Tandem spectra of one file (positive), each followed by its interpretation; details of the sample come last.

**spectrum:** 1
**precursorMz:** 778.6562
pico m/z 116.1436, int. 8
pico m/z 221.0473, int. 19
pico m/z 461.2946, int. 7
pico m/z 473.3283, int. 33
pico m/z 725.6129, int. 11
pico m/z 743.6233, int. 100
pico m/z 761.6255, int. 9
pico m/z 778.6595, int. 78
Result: Neutral losses: H2O + NH3 to 743.6233. Low-mass fragments fit 116.1436 C7H18N+. RT 828 s.

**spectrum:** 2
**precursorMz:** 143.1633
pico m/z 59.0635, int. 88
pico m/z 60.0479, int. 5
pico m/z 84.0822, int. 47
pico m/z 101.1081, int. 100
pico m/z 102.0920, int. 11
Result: No confident match or formula. RT 832 s.

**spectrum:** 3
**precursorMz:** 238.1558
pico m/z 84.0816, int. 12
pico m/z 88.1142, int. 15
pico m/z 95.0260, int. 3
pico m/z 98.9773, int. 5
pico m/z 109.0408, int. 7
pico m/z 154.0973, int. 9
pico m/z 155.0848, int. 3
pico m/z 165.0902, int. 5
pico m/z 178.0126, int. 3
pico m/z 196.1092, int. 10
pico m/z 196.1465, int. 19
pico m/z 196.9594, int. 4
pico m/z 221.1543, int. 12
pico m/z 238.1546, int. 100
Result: Neutral losses: C2H2O to 196.1465, C3H6 to 196.1092. Low-mass fragments fit 154.0973 C7H12N3O+, 84.0816 C5H10N+. Possible markers: 84.0816 (lysine or pipecolate immonium). RT 897 s.

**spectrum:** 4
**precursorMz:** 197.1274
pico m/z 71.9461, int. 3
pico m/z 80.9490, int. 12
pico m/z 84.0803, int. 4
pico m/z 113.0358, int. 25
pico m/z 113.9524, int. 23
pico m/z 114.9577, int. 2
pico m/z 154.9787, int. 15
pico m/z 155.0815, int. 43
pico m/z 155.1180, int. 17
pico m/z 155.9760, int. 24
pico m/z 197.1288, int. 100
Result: Tentative composition C10H17N2O2+. This spectrum alone may not be enough to confirm it. RT 849 s.
Peak formulas, by exact mass: m/z 84.0803 C5H10N+; m/z 113.0358 C4H5N2O2+ (C6H12 lost); m/z 155.0815 C7H11N2O2+ (C3H6 lost); m/z 155.1180 C8H15N2O+ (C2H2O lost); m/z 197.1288 precursor

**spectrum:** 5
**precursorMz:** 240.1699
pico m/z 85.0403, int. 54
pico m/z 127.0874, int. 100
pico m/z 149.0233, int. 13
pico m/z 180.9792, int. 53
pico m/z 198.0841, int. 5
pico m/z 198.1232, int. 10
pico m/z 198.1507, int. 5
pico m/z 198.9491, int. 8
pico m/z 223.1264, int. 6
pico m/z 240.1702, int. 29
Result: Neutral losses: C3H6 to 198.1232. Low-mass fragments fit 127.0874 C6H11N2O+, 85.0403 C3H5N2O+. RT 860 s.

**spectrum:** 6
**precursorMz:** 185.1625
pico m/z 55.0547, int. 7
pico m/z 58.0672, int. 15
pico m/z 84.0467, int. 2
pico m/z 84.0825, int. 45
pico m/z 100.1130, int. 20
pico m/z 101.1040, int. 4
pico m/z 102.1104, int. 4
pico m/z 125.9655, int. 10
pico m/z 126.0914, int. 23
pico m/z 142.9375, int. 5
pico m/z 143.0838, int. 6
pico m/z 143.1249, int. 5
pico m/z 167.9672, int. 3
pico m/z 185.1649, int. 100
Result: Unassigned. RT 831 s.

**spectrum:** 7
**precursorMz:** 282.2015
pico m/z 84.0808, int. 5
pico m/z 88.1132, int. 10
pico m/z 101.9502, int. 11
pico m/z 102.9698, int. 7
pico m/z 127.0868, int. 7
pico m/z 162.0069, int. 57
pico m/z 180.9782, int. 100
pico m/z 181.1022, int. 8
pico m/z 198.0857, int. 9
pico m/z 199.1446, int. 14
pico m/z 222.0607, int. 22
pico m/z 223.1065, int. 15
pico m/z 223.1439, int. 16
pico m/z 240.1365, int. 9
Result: Low-mass fragments fit 88.1132 C5H14N+, 84.0808 C5H10N+. RT 823 s.

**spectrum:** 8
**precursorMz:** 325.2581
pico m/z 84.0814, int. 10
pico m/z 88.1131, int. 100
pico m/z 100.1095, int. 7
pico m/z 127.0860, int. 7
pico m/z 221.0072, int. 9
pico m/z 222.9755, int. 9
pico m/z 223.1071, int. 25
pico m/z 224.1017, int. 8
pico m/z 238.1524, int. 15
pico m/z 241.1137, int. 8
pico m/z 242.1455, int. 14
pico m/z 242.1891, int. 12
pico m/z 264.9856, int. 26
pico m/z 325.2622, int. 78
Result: Low-mass fragments fit 88.1131 C5H14N+, 84.0814 C5H10N+. RT 843 s.

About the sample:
Organism or sample type: Homo sapiens
Treatment: rest
Clinical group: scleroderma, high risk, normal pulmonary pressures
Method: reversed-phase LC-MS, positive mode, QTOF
Material: plasma
Project: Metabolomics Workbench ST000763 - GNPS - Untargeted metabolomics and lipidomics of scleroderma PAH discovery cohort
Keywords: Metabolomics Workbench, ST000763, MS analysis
